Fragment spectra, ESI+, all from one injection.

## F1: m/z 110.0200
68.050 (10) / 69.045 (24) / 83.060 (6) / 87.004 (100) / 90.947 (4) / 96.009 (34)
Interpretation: Probably not a sample metabolite as such: magnesium adduct ion, MgC2H4N3O+. A better scan would help confirm this. It comes off at 1019 s.

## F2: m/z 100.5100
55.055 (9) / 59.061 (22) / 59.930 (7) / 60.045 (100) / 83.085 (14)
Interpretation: No confident formula. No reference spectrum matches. It comes off at 1019 s.

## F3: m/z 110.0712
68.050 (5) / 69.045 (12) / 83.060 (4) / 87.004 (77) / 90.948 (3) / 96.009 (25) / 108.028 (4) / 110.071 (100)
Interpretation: C5H8N3+; most likely C5H7N3 as [M+H]+. No structure assigned. It comes off at 1020 s.

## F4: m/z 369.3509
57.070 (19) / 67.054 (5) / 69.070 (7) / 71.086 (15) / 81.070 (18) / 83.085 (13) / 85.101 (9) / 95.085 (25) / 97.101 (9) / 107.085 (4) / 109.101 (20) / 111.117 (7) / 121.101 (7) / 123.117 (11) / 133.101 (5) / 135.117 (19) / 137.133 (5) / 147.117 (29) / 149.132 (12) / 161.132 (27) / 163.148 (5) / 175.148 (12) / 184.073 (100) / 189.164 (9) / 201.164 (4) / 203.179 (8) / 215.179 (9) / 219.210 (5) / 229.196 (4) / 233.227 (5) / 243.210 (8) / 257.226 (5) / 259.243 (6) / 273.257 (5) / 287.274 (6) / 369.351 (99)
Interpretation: Small ions: 163.148 C12H19+, 161.132 C12H17+, 149.132 C11H17+, 147.117 C11H15+, 135.117 C10H15+, 123.117 C9H15+, 121.101 C9H13+, 111.117 C8H15+, 109.101 C8H13+, 97.101 C7H13+, 95.085 C7H11+, 85.101 C6H13+, 83.085 C6H11+, 81.070 C6H9+, 71.086 C5H11+, 69.070 C5H9+, 67.054 C5H7+, 57.070 C4H9+. No confident formula. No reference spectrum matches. It comes off at 1021 s.

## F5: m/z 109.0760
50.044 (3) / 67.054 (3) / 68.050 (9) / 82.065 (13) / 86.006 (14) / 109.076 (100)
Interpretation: Composition C6H9N2+; not identified further. Likely class: Diazines. It comes off at 1021 s.
Peak formulas, by exact mass: 67.054 = C5H7+; 68.050 = C4H6N+; 82.065 = C5H8N+; 109.076 = C6H9N2+ precursor

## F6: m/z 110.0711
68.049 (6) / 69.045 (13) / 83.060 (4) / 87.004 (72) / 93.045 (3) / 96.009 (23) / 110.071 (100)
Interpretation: Best ion formula, uncertain: C5H8N3+. A better scan would help confirm this. It comes off at 1027 s.

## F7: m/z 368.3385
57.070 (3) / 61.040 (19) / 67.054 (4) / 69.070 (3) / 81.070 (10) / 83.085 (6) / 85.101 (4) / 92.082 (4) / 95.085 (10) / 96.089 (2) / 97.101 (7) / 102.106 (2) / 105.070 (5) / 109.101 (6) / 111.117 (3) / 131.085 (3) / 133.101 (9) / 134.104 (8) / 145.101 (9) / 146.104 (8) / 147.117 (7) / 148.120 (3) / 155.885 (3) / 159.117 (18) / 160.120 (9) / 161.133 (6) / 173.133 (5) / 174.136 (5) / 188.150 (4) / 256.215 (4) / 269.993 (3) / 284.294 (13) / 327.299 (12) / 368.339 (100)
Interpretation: C27H43+; most likely C27H46O2 as [M+H-2H2O]+. No structure assigned. Likely class: Steroids and steroid derivatives. What was isolated is the M+1 isotope of that ion. It comes off at 1027 s.

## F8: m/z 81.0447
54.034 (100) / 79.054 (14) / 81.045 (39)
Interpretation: C4H5N2+; most likely C4H4N2 as [M+H]+. No structure assigned. A better scan would help confirm this. It comes off at 1029 s.
Peak formulas, by exact mass: 54.034 = C3H4N+; 81.045 = C4H5N2+ precursor
Ranked candidates for C4H4N2 [M+H]+: Pyridazine, c1ccnnc1 0.41; Pyrimidine, c1cncnc1 0.08; Pyrazine, c1cnccn1 0.06; not listed 0.45

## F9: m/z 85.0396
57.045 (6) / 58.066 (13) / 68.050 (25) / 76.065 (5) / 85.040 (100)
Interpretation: C3H5N2O+; most likely C3H4N2O as [M+H]+. No structure assigned. It comes off at 1030 s.

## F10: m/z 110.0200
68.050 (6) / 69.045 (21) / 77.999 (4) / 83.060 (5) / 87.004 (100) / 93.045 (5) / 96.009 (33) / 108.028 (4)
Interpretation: Probably not a sample metabolite as such: magnesium adduct ion, MgC2H4N3O+. A better scan would help confirm this. It comes off at 1032 s.

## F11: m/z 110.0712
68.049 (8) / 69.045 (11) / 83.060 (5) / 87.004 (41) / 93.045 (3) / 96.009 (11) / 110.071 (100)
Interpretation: C5H8N3+; most likely C5H7N3 as [M+H]+. No structure assigned. It comes off at 1035 s.

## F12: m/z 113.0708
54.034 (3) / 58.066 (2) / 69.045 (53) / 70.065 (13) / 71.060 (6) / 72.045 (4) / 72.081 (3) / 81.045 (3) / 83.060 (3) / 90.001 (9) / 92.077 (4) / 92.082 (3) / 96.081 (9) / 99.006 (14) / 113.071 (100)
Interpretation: C5H9N2O+; most likely C5H8N2O as [M+H]+. No structure assigned. It comes off at 1035 s.
Peak formulas, by exact mass: 54.034 = C3H4N+; 58.066 = C3H8N+; 69.045 = C3H5N2+; 70.065 = C4H8N+; 71.060 = C3H7N2+; 72.045 = C3H6NO+; 81.045 = C4H5N2+; 83.060 = C4H7N2+; 113.071 = C5H9N2O+ precursor
Ranked candidates for C5H8N2O [M+H]+: OCCn1ccnc1 0.45; not listed 0.55

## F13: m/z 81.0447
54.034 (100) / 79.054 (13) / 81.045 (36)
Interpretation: C4H5N2+; most likely C4H4N2 as [M+H]+. No structure assigned. It comes off at 1036 s.
Peak formulas, by exact mass: 54.034 = C3H4N+; 81.045 = C4H5N2+ precursor
Ranked candidates for C4H4N2 [M+H]+: Pyrazine, c1cnccn1 0.15; Pyrimidine, c1cncnc1 0.15; Pyridazine, c1ccnnc1 0.05; not listed 0.65

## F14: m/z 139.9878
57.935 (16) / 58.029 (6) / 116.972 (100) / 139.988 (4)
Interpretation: Reads as inorganic or metal-containing ion. A better scan would help confirm this. It comes off at 1036 s.

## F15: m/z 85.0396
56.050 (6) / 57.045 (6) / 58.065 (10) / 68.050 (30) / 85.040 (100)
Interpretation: C3H5N2O+; most likely C3H4N2O as [M+H]+. No structure assigned. It comes off at 1038 s.

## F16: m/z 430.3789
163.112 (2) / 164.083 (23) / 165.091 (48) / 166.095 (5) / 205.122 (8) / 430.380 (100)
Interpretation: No confident formula. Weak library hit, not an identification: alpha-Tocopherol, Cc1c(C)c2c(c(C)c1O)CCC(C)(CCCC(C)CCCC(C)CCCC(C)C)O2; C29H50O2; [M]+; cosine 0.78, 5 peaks. It comes off at 1038 s.

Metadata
Sample origin: Homo sapiens
Preparation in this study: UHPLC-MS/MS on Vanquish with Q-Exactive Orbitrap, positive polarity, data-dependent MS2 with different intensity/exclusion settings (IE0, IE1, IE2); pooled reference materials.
Material: vaginal fluid
Method: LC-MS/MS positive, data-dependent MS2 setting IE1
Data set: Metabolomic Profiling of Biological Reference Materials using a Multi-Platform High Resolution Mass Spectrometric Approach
